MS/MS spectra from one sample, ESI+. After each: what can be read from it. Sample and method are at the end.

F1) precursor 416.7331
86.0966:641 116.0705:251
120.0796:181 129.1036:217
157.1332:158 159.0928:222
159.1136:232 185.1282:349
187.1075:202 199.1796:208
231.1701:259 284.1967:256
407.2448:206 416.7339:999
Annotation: Fragments with one fitting formula: 116.0705 C5H10NO2+, 86.0966 C5H12N+. Often a marker: 86.0966 (leucine or isoleucine immonium); isomers are possible. No formula scored well. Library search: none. Eluted at 3.1 min.

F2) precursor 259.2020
84.0429:131 84.0785:139
86.0963:999[C5H12N+] 110.0703:207
116.0717:282 120.0806:714[C8H10N+]
131.0919:139 146.1172:730[C7H16NO2+]
147.1155:235 160.1340:565[C8H18NO2+ (C5H9NO lost)]
185.1644:162[C10H21N2O+ (C3H6O2 lost)] 233.1647:141
255.1277:123 259.2006:570[C13H27N2O3+ (precursor)]
Annotation: Likely formula C13H26N2O3 ([M+H]+, ion C13H27N2O3+). This scan alone may not settle the call. Eluted at 3.1 min.

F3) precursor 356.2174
86.0965:432[C5H12N+] 110.0721:89[C5H8N3+]
116.0705:999[C5H10NO2+] 120.0763:83[C3H10N3O2+]
132.1047:82 136.0765:130[C8H10NO+]
160.0435:126 175.1200:120
192.0996:71 199.1839:123
227.1750:207[C12H23N2O2+] 241.1578:73
354.6853:73 356.2147:92[C17H30N3O5+ (precursor)]
Annotation: Best ion formula, uncertain: C17H30N3O5+. Eluted at 3.1 min.

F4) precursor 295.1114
84.0806:110[C5H10N+] 85.0087:93
86.0972:187[C5H12N+] 102.0375:111[C4H8NS+]
110.0721:79 120.0803:330[C8H10N+]
129.1035:137 166.0860:314[C9H12NO2+]
167.0932:67[C9H13NO2+•] 182.1163:155
192.1035:138 249.1060:123[C13H17N2OS+ (CH2O2 lost)]
260.1933:61 295.1116:999[C14H19N2O3S+ (precursor)]
Annotation: Likely formula C14H18N2O3S ([M+H]+, ion C14H19N2O3S+). Eluted at 3.1 min.
Chance of each structure for C14H18N2O3S [M+H]+: CC1NC(C(=O)NC(Cc2ccccc2)C(=O)O)CS1: 0.47; other: 0.53

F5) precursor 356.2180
84.0446:110[C4H6NO+] 86.0958:369[C5H12N+]
116.0704:999[C5H10NO2+] 120.0819:86
129.1029:121[C6H13N2O+] 136.0770:161
160.0449:160 197.1259:79
199.1820:131 215.1378:116[C10H19N2O3+]
227.1037:147[C10H15N2O4+] 227.1767:155
241.1543:169[C12H21N2O3+] 354.2232:106
Annotation: Likely formula C17H29N3O5 ([M+H]+, ion C17H30N3O5+). Eluted at 3.1 min.

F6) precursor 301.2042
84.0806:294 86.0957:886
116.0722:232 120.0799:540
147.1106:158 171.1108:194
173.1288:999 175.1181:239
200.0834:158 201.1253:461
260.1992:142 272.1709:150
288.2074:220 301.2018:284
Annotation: Fragments with one fitting formula: 86.0957 C5H12N+, 84.0806 C5H10N+. Often a marker: 86.0957 (leucine or isoleucine immonium), 84.0806 (lysine or pipecolate immonium); isomers are possible. No formula scored well. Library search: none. Eluted at 3.1 min.

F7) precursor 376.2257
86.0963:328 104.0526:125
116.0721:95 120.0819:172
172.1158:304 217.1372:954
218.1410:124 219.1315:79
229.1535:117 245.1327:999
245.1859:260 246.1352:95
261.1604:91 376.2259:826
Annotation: Fragments with one fitting formula: 86.0963 C5H12N+. Often a marker: 86.0963 (leucine or isoleucine immonium); isomers are possible. Formula candidates: C17H34N3O4S+ (70% of fragment height). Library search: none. Eluted at 3.1 min.

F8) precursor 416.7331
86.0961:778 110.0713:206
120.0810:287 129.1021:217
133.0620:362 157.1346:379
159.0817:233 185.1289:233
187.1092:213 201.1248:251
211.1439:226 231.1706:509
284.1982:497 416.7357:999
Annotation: Fragments with one fitting formula: 120.0810 C8H10N+, 86.0961 C5H12N+. Often a marker: 120.0810 (phenylalanine immonium), 86.0961 (leucine or isoleucine immonium); isomers are possible. No formula scored well. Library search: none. Eluted at 3.1 min.

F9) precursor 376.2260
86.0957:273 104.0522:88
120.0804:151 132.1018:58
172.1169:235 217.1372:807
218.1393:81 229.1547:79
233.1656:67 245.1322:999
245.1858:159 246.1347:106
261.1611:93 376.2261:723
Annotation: Formula candidates: C17H34N3O4S+ (83% of fragment height). Top candidate: [M+H]+ of C17H33N3O4S. Assuming C17H34N3O4S+: fragment formulas: 261.1611 C15H21N2O2+, 245.1858 C12H25N2O3+, 245.1322 C11H21N2O2S+, 233.1656 C14H21N2O+, 229.1547 C11H21N2O3+, 217.1372 C10H21N2OS+, 132.1018 C6H14NO2+, 120.0804 C8H10N+, 104.0522 C4H10NS+, 86.0957 C5H12N+. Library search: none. Eluted at 3.1 min.

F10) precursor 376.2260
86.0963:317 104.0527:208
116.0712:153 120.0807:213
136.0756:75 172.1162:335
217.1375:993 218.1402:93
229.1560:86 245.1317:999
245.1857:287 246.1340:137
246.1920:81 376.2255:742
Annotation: Fragments with one fitting formula: 120.0807 C8H10N+, 116.0712 C5H10NO2+, 86.0963 C5H12N+. Often a marker: 120.0807 (phenylalanine immonium), 86.0963 (leucine or isoleucine immonium); isomers are possible. Formula candidates: C17H34N3O4S+ (77% of fragment height). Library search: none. Eluted at 3.1 min.

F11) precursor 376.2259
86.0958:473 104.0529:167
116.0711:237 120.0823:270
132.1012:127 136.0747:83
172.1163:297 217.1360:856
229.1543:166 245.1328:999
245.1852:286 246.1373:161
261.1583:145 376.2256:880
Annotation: Fragments with one fitting formula: 116.0711 C5H10NO2+, 86.0958 C5H12N+. Often a marker: 86.0958 (leucine or isoleucine immonium); isomers are possible. Formula candidates: C17H34N3O4S+ (74% of fragment height). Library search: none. Eluted at 3.1 min.

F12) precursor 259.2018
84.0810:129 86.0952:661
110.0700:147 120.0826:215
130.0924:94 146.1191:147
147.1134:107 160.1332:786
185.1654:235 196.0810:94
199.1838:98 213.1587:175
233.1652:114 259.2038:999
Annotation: Fragments with one fitting formula: 84.0810 C5H10N+. Often a marker: 84.0810 (lysine or pipecolate immonium); isomers are possible. No formula scored well. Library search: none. Eluted at 3.1 min.

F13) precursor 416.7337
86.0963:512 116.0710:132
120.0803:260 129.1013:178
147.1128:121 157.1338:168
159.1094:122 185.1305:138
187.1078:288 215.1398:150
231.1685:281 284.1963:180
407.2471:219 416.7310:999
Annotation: Fragments with one fitting formula: 157.1338 C8H17N2O+, 147.1128 C6H15N2O2+, 120.0803 C8H10N+, 116.0710 C5H10NO2+, 86.0963 C5H12N+. Often a marker: 120.0803 (phenylalanine immonium), 86.0963 (leucine or isoleucine immonium); isomers are possible. No formula scored well. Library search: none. Eluted at 3.1 min.

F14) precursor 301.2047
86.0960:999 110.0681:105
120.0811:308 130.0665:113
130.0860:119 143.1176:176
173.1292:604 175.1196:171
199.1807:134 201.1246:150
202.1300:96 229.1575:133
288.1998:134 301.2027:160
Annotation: Fragments with one fitting formula: 86.0960 C5H12N+. Often a marker: 86.0960 (leucine or isoleucine immonium); isomers are possible. No formula scored well. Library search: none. Eluted at 3.1 min.

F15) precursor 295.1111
85.0113:203[C4H5S+] 86.0963:431[C5H12N+]
102.0378:353[C4H8NS+] 110.0731:105
120.0798:581[C8H10N+] 126.0201:105
132.1012:124[C6H14NO2+] 146.0975:158
160.0427:171[C6H10NO2S+] 166.0865:239[C9H12NO2+]
167.0896:108 182.1184:204[C10H16NO2+]
192.1015:211[C11H14NO2+] 295.1096:999[C14H19N2O3S+ (precursor)]
Annotation: Best ion formula, uncertain: C14H19N2O3S+. This scan alone may not settle the call. Eluted at 3.1 min.

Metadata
Organism: Mus musculus
Mass spectrometer: maXis
Strain: C57Bl/6
Method: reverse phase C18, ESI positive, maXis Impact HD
Time: 11 months
Extract: ethanol-water (9:1)
Health: NASH, obesity, HCC, ABX
Treatment: high-fat diet
Material: feces
Antibiotics: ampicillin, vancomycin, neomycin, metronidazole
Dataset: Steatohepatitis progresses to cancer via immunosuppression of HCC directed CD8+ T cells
